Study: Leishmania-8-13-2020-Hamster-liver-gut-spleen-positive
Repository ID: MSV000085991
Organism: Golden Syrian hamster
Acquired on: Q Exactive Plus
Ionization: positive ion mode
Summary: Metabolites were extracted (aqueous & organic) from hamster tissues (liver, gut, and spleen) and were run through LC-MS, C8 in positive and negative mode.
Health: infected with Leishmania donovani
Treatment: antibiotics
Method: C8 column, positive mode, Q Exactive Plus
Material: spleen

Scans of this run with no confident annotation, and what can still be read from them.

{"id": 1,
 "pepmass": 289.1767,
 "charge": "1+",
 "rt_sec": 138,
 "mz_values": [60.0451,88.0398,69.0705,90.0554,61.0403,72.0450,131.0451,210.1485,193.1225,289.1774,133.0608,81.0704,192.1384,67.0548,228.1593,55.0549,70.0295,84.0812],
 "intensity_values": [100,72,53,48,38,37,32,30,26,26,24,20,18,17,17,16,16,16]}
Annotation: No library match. No formula scored well. Small ions: 90.0554 C3H8NO2+, 88.0398 C3H6NO2+, 84.0812 C5H10N+, 81.0704 C6H9+, 72.0450 C3H6NO+, 70.0295 C3H4NO+, 69.0705 C5H9+, 67.0548 C5H7+, 60.0451 C2H6NO+, 55.0549 C4H7+. Possible markers: 84.0812 (lysine or pipecolate immonium).

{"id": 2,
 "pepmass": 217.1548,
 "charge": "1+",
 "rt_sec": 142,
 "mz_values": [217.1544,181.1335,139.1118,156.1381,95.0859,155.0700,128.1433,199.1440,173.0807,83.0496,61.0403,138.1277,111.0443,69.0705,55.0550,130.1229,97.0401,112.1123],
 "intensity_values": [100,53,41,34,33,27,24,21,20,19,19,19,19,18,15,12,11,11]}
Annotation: Ion formula probably C10H21N2O3+.
Annotated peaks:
- 55.0550 C4H7+
- 69.0705 C5H9+
- 83.0496 C5H7O+
- 95.0859 C7H11+
- 97.0401 C4H5N2O+
- 111.0443 C6H7O2+
- 112.1123 C7H14N+
- 128.1433 C8H18N+
- 130.1229 C7H16NO+
- 138.1277 C9H16N+
- 139.1118 C9H15O+
- 156.1381 C9H18NO+
- 181.1335 C10H17N2O+
- 199.1440 C10H19N2O2+
- 217.1544 C10H21N2O3+ precursor

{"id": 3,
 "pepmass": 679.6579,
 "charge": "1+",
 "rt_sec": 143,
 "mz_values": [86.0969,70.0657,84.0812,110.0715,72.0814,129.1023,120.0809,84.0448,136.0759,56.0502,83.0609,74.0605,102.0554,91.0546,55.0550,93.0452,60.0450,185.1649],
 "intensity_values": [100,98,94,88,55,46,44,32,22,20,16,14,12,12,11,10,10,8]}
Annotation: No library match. No formula scored well. Small ions: 120.0809 C8H10N+, 110.0715 C5H8N3+, 102.0554 C4H8NO2+, 93.0452 C5H5N2+, 91.0546 C7H7+, 86.0969 C5H12N+, 84.0812 C5H10N+, 84.0448 C4H6NO+, 83.0609 C4H7N2+, 74.0605 C3H8NO+, 72.0814 C4H10N+, 70.0657 C4H8N+, 60.0450 C2H6NO+, 56.0502 C3H6N+, 55.0550 C4H7+. Possible markers: 120.0809 (phenylalanine immonium), 110.0715 (histidine immonium), 86.0969 (leucine or isoleucine immonium).

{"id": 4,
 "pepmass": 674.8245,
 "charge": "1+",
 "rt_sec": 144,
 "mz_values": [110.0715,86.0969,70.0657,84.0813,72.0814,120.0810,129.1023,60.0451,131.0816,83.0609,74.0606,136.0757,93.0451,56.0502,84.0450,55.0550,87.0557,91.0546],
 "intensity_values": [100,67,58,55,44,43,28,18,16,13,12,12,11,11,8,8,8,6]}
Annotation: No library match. No formula scored well. Small ions: 131.0816 C5H11N2O2+, 120.0810 C8H10N+, 110.0715 C5H8N3+, 93.0451 C5H5N2+, 91.0546 C7H7+, 87.0557 C3H7N2O+, 86.0969 C5H12N+, 84.0813 C5H10N+, 84.0450 C4H6NO+, 83.0609 C4H7N2+, 74.0606 C3H8NO+, 72.0814 C4H10N+, 70.0657 C4H8N+, 60.0451 C2H6NO+, 56.0502 C3H6N+, 55.0550 C4H7+. Possible markers: 120.0810 (phenylalanine immonium), 110.0715 (histidine immonium), 86.0969 (leucine or isoleucine immonium).

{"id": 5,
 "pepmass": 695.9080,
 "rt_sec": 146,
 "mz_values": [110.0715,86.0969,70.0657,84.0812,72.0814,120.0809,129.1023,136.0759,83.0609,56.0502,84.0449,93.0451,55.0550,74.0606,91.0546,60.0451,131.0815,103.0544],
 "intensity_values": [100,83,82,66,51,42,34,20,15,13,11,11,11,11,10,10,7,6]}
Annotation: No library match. No formula scored well. Small ions: 136.0759 C8H10NO+, 131.0815 C5H11N2O2+, 120.0809 C8H10N+, 110.0715 C5H8N3+, 103.0544 C8H7+, 93.0451 C5H5N2+, 91.0546 C7H7+, 86.0969 C5H12N+, 84.0812 C5H10N+, 84.0449 C4H6NO+, 83.0609 C4H7N2+, 74.0606 C3H8NO+, 72.0814 C4H10N+, 70.0657 C4H8N+, 60.0451 C2H6NO+, 56.0502 C3H6N+, 55.0550 C4H7+. Possible markers: 136.0759 (tyrosine immonium), 120.0809 (phenylalanine immonium), 110.0715 (histidine immonium).

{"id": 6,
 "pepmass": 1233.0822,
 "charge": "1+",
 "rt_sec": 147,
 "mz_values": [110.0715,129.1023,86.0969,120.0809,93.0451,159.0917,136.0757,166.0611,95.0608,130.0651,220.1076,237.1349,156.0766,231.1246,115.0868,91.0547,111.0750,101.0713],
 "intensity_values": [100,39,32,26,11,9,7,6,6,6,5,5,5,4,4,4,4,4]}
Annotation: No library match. No formula scored well. Small ions: 159.0917 C10H11N2+, 130.0651 C9H8N+, 120.0809 C8H10N+, 110.0715 C5H8N3+, 95.0608 C5H7N2+, 93.0451 C5H5N2+, 86.0969 C5H12N+. Possible markers: 120.0809 (phenylalanine immonium), 110.0715 (histidine immonium), 86.0969 (leucine or isoleucine immonium).

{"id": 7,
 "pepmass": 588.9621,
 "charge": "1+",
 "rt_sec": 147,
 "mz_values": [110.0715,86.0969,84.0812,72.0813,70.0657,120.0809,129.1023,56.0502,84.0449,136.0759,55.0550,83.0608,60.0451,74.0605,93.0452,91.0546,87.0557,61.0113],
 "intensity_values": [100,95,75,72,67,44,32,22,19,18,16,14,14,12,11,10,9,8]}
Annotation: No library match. No formula scored well. Small ions: 120.0809 C8H10N+, 110.0715 C5H8N3+, 93.0452 C5H5N2+, 91.0546 C7H7+, 87.0557 C3H7N2O+, 86.0969 C5H12N+, 84.0812 C5H10N+, 84.0449 C4H6NO+, 83.0608 C4H7N2+, 74.0605 C3H8NO+, 72.0813 C4H10N+, 70.0657 C4H8N+, 60.0451 C2H6NO+, 56.0502 C3H6N+, 55.0550 C4H7+. Possible markers: 120.0809 (phenylalanine immonium), 110.0715 (histidine immonium), 86.0969 (leucine or isoleucine immonium).

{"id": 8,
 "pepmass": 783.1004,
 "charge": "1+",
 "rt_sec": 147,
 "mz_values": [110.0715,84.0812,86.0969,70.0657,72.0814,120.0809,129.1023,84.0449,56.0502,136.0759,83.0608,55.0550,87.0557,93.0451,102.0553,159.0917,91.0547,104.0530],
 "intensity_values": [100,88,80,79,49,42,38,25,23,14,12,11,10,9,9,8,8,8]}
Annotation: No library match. No formula scored well. Small ions: 159.0917 C10H11N2+, 120.0809 C8H10N+, 110.0715 C5H8N3+, 102.0553 C4H8NO2+, 93.0451 C5H5N2+, 91.0547 C7H7+, 87.0557 C3H7N2O+, 86.0969 C5H12N+, 84.0812 C5H10N+, 84.0449 C4H6NO+, 83.0608 C4H7N2+, 72.0814 C4H10N+, 70.0657 C4H8N+, 56.0502 C3H6N+, 55.0550 C4H7+. Possible markers: 120.0809 (phenylalanine immonium), 110.0715 (histidine immonium), 86.0969 (leucine or isoleucine immonium).

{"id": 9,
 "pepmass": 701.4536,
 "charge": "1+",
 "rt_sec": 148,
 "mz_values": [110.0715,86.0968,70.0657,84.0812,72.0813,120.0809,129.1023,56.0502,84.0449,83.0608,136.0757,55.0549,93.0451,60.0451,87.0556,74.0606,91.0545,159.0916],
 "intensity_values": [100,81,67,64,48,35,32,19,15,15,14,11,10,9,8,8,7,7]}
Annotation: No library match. No formula scored well. Small ions: 159.0916 C10H11N2+, 120.0809 C8H10N+, 110.0715 C5H8N3+, 93.0451 C5H5N2+, 91.0545 C7H7+, 87.0556 C3H7N2O+, 86.0968 C5H12N+, 84.0812 C5H10N+, 84.0449 C4H6NO+, 83.0608 C4H7N2+, 74.0606 C3H8NO+, 72.0813 C4H10N+, 70.0657 C4H8N+, 60.0451 C2H6NO+, 56.0502 C3H6N+, 55.0549 C4H7+. Possible markers: 120.0809 (phenylalanine immonium), 110.0715 (histidine immonium), 86.0968 (leucine or isoleucine immonium).

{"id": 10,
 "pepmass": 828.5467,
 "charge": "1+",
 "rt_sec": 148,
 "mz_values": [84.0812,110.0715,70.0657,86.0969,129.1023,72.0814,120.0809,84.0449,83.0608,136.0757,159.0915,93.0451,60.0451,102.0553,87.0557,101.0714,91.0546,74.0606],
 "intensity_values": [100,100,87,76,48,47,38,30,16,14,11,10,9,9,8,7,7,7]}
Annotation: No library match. No formula scored well. Small ions: 159.0915 C10H11N2+, 120.0809 C8H10N+, 110.0715 C5H8N3+, 102.0553 C4H8NO2+, 101.0714 C4H9N2O+, 93.0451 C5H5N2+, 91.0546 C7H7+, 87.0557 C3H7N2O+, 86.0969 C5H12N+, 84.0812 C5H10N+, 84.0449 C4H6NO+, 83.0608 C4H7N2+, 74.0606 C3H8NO+, 72.0814 C4H10N+, 70.0657 C4H8N+, 60.0451 C2H6NO+. Possible markers: 120.0809 (phenylalanine immonium), 110.0715 (histidine immonium), 86.0969 (leucine or isoleucine immonium).

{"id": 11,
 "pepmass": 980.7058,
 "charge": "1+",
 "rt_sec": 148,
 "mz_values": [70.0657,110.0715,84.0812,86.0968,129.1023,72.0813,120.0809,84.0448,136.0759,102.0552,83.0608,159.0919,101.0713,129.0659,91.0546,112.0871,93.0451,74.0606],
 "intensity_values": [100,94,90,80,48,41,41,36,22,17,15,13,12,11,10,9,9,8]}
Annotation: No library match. No formula scored well. Small ions: 159.0919 C10H11N2+, 136.0759 C8H10NO+, 129.0659 C5H9N2O2+, 120.0809 C8H10N+, 112.0871 C5H10N3+, 110.0715 C5H8N3+, 102.0552 C4H8NO2+, 101.0713 C4H9N2O+, 93.0451 C5H5N2+, 91.0546 C7H7+, 86.0968 C5H12N+, 84.0812 C5H10N+, 84.0448 C4H6NO+, 83.0608 C4H7N2+, 74.0606 C3H8NO+, 72.0813 C4H10N+, 70.0657 C4H8N+. Possible markers: 136.0759 (tyrosine immonium), 120.0809 (phenylalanine immonium), 110.0715 (histidine immonium).

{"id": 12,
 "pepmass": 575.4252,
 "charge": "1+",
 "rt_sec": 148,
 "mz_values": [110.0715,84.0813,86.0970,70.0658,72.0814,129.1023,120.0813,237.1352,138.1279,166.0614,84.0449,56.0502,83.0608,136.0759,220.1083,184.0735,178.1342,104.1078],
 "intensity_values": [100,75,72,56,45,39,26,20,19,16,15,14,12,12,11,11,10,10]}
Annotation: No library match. No formula scored well. Small ions: 138.1279 C9H16N+, 120.0813 C8H10N+, 110.0715 C5H8N3+, 104.1078 C5H14NO+, 86.0970 C5H12N+, 84.0813 C5H10N+, 84.0449 C4H6NO+, 83.0608 C4H7N2+, 72.0814 C4H10N+, 70.0658 C4H8N+, 56.0502 C3H6N+. Possible markers: 120.0813 (phenylalanine immonium), 110.0715 (histidine immonium), 84.0813 (lysine or pipecolate immonium).

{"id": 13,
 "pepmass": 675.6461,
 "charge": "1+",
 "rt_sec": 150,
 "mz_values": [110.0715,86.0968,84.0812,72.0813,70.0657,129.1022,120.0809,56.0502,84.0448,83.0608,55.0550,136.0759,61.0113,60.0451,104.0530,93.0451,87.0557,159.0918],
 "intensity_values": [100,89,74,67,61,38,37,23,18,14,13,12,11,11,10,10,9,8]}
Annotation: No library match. No formula scored well. Small ions: 159.0918 C10H11N2+, 136.0759 C8H10NO+, 120.0809 C8H10N+, 110.0715 C5H8N3+, 93.0451 C5H5N2+, 87.0557 C3H7N2O+, 86.0968 C5H12N+, 84.0812 C5H10N+, 84.0448 C4H6NO+, 83.0608 C4H7N2+, 72.0813 C4H10N+, 70.0657 C4H8N+, 60.0451 C2H6NO+, 56.0502 C3H6N+, 55.0550 C4H7+. Possible markers: 120.0809 (phenylalanine immonium), 110.0715 (histidine immonium), 86.0968 (leucine or isoleucine immonium).

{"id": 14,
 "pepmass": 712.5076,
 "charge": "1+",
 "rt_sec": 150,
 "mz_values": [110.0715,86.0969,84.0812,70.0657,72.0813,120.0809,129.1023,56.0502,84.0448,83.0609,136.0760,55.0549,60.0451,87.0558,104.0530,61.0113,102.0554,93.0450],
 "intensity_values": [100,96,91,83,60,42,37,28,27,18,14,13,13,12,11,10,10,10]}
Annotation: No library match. Ranked ion formulas (unconfirmed): C38H70N3O9+ 0.11. Small ions: 136.0760 C8H10NO+, 120.0809 C8H10N+, 110.0715 C5H8N3+, 102.0554 C4H8NO2+, 93.0450 C5H5N2+, 87.0558 C3H7N2O+, 86.0969 C5H12N+, 84.0812 C5H10N+, 84.0448 C4H6NO+, 83.0609 C4H7N2+, 72.0813 C4H10N+, 70.0657 C4H8N+, 60.0451 C2H6NO+, 56.0502 C3H6N+, 55.0549 C4H7+. Possible markers: 120.0809 (phenylalanine immonium), 110.0715 (histidine immonium), 84.0812 (lysine or pipecolate immonium).

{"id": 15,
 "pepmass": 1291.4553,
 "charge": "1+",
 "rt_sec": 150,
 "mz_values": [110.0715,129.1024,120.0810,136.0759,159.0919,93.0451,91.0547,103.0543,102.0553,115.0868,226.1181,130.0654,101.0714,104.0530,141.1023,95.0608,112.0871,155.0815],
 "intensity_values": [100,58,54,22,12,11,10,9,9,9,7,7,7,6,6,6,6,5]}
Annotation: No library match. No formula scored well. Small ions: 159.0919 C10H11N2+, 136.0759 C8H10NO+, 130.0654 C9H8N+, 120.0810 C8H10N+, 115.0868 C5H11N2O+, 112.0871 C5H10N3+, 110.0715 C5H8N3+, 103.0543 C8H7+, 102.0553 C4H8NO2+, 101.0714 C4H9N2O+, 95.0608 C5H7N2+, 93.0451 C5H5N2+, 91.0547 C7H7+. Possible markers: 136.0759 (tyrosine immonium), 120.0810 (phenylalanine immonium), 110.0715 (histidine immonium).

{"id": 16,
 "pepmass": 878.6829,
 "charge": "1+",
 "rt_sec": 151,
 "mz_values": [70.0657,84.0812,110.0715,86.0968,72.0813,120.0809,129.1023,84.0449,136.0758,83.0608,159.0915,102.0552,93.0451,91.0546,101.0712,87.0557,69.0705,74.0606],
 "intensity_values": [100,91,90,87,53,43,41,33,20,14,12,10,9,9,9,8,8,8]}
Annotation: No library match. No formula scored well. Small ions: 159.0915 C10H11N2+, 120.0809 C8H10N+, 110.0715 C5H8N3+, 102.0552 C4H8NO2+, 101.0712 C4H9N2O+, 93.0451 C5H5N2+, 91.0546 C7H7+, 87.0557 C3H7N2O+, 86.0968 C5H12N+, 84.0812 C5H10N+, 84.0449 C4H6NO+, 83.0608 C4H7N2+, 74.0606 C3H8NO+, 72.0813 C4H10N+, 70.0657 C4H8N+, 69.0705 C5H9+. Possible markers: 120.0809 (phenylalanine immonium), 110.0715 (histidine immonium), 86.0968 (leucine or isoleucine immonium).

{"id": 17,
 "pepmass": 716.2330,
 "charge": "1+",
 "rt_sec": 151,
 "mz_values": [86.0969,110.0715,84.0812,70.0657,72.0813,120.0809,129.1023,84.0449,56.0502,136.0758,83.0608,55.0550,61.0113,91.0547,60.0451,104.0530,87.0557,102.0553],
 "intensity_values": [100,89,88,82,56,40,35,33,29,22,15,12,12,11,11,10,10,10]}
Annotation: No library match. No formula scored well. Small ions: 120.0809 C8H10N+, 110.0715 C5H8N3+, 102.0553 C4H8NO2+, 91.0547 C7H7+, 87.0557 C3H7N2O+, 86.0969 C5H12N+, 84.0812 C5H10N+, 84.0449 C4H6NO+, 83.0608 C4H7N2+, 72.0813 C4H10N+, 70.0657 C4H8N+, 60.0451 C2H6NO+, 56.0502 C3H6N+, 55.0550 C4H7+. Possible markers: 120.0809 (phenylalanine immonium), 110.0715 (histidine immonium), 84.0812 (lysine or pipecolate immonium).

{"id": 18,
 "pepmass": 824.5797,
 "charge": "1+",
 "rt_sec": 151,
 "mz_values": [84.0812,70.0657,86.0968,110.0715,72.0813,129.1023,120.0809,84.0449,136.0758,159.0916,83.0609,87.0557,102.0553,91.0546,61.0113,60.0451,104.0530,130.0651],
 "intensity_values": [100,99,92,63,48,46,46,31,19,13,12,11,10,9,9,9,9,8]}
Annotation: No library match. No formula scored well. Small ions: 159.0916 C10H11N2+, 130.0651 C9H8N+, 120.0809 C8H10N+, 110.0715 C5H8N3+, 102.0553 C4H8NO2+, 91.0546 C7H7+, 87.0557 C3H7N2O+, 86.0968 C5H12N+, 84.0812 C5H10N+, 84.0449 C4H6NO+, 83.0609 C4H7N2+, 72.0813 C4H10N+, 70.0657 C4H8N+, 60.0451 C2H6NO+. Possible markers: 120.0809 (phenylalanine immonium), 110.0715 (histidine immonium), 86.0968 (leucine or isoleucine immonium).

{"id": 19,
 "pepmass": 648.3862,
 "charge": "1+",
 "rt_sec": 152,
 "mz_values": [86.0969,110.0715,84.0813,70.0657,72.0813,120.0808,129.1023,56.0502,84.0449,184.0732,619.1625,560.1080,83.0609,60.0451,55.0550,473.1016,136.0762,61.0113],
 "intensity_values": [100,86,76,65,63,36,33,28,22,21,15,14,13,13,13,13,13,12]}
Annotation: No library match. No formula scored well. Small ions: 136.0762 C8H10NO+, 120.0808 C8H10N+, 110.0715 C5H8N3+, 86.0969 C5H12N+, 84.0813 C5H10N+, 84.0449 C4H6NO+, 83.0609 C4H7N2+, 72.0813 C4H10N+, 70.0657 C4H8N+, 60.0451 C2H6NO+, 56.0502 C3H6N+, 55.0550 C4H7+. Possible markers: 120.0808 (phenylalanine immonium), 110.0715 (histidine immonium), 84.0813 (lysine or pipecolate immonium).

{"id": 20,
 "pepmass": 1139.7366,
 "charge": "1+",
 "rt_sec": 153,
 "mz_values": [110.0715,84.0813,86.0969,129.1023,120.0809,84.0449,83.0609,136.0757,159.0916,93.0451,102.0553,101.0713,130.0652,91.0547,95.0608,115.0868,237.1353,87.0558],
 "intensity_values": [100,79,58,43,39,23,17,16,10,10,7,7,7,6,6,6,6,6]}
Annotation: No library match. No formula scored well. Small ions: 159.0916 C10H11N2+, 130.0652 C9H8N+, 120.0809 C8H10N+, 115.0868 C5H11N2O+, 110.0715 C5H8N3+, 102.0553 C4H8NO2+, 101.0713 C4H9N2O+, 95.0608 C5H7N2+, 93.0451 C5H5N2+, 91.0547 C7H7+, 87.0558 C3H7N2O+, 86.0969 C5H12N+, 84.0813 C5H10N+, 84.0449 C4H6NO+, 83.0609 C4H7N2+. Possible markers: 120.0809 (phenylalanine immonium), 110.0715 (histidine immonium), 84.0813 (lysine or pipecolate immonium).

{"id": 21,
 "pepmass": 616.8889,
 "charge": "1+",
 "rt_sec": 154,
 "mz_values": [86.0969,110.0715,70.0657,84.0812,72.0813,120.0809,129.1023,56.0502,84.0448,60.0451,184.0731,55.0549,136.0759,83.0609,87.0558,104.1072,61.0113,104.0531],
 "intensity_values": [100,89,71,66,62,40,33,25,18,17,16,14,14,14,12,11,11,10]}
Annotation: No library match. No formula scored well. Small ions: 136.0759 C8H10NO+, 120.0809 C8H10N+, 110.0715 C5H8N3+, 104.1072 C5H14NO+, 87.0558 C3H7N2O+, 86.0969 C5H12N+, 84.0812 C5H10N+, 84.0448 C4H6NO+, 83.0609 C4H7N2+, 72.0813 C4H10N+, 70.0657 C4H8N+, 60.0451 C2H6NO+, 56.0502 C3H6N+, 55.0549 C4H7+. Possible markers: 120.0809 (phenylalanine immonium), 110.0715 (histidine immonium), 84.0812 (lysine or pipecolate immonium).

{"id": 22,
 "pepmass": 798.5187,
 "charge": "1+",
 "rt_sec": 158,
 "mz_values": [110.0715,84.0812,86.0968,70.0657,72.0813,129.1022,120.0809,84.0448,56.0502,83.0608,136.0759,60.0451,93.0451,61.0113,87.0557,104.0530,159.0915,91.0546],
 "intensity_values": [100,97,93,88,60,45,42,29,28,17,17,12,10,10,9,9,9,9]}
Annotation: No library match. No formula scored well. Small ions: 159.0915 C10H11N2+, 120.0809 C8H10N+, 110.0715 C5H8N3+, 93.0451 C5H5N2+, 91.0546 C7H7+, 87.0557 C3H7N2O+, 86.0968 C5H12N+, 84.0812 C5H10N+, 84.0448 C4H6NO+, 83.0608 C4H7N2+, 72.0813 C4H10N+, 70.0657 C4H8N+, 60.0451 C2H6NO+, 56.0502 C3H6N+. Possible markers: 120.0809 (phenylalanine immonium), 110.0715 (histidine immonium), 84.0812 (lysine or pipecolate immonium).

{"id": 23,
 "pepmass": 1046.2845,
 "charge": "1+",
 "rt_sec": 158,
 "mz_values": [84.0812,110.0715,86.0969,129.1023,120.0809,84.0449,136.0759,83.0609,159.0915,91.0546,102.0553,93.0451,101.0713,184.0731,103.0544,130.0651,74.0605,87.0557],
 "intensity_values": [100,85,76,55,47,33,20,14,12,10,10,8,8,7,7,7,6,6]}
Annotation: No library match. No formula scored well. Small ions: 159.0915 C10H11N2+, 136.0759 C8H10NO+, 130.0651 C9H8N+, 120.0809 C8H10N+, 110.0715 C5H8N3+, 103.0544 C8H7+, 102.0553 C4H8NO2+, 101.0713 C4H9N2O+, 93.0451 C5H5N2+, 91.0546 C7H7+, 87.0557 C3H7N2O+, 86.0969 C5H12N+, 84.0812 C5H10N+, 84.0449 C4H6NO+, 83.0609 C4H7N2+, 74.0605 C3H8NO+. Possible markers: 136.0759 (tyrosine immonium), 120.0809 (phenylalanine immonium), 110.0715 (histidine immonium).

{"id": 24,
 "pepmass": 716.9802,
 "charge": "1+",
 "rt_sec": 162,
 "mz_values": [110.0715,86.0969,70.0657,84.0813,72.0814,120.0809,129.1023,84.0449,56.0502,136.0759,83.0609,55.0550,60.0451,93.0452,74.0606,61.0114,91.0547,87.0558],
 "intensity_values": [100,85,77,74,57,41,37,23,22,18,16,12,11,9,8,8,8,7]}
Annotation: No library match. No formula scored well. Small ions: 136.0759 C8H10NO+, 120.0809 C8H10N+, 110.0715 C5H8N3+, 93.0452 C5H5N2+, 91.0547 C7H7+, 87.0558 C3H7N2O+, 86.0969 C5H12N+, 84.0813 C5H10N+, 84.0449 C4H6NO+, 83.0609 C4H7N2+, 74.0606 C3H8NO+, 72.0814 C4H10N+, 70.0657 C4H8N+, 60.0451 C2H6NO+, 56.0502 C3H6N+, 55.0550 C4H7+. Possible markers: 136.0759 (tyrosine immonium), 120.0809 (phenylalanine immonium), 110.0715 (histidine immonium).

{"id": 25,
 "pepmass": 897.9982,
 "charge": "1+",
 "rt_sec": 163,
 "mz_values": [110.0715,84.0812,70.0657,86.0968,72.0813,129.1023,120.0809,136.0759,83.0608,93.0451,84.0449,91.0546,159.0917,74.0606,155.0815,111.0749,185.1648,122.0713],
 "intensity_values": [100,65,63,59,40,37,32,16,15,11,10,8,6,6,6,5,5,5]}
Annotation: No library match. No formula scored well. Small ions: 159.0917 C10H11N2+, 136.0759 C8H10NO+, 122.0713 C6H8N3+, 120.0809 C8H10N+, 110.0715 C5H8N3+, 93.0451 C5H5N2+, 91.0546 C7H7+, 86.0968 C5H12N+, 84.0812 C5H10N+, 84.0449 C4H6NO+, 83.0608 C4H7N2+, 74.0606 C3H8NO+, 72.0813 C4H10N+, 70.0657 C4H8N+. Possible markers: 136.0759 (tyrosine immonium), 120.0809 (phenylalanine immonium), 110.0715 (histidine immonium).
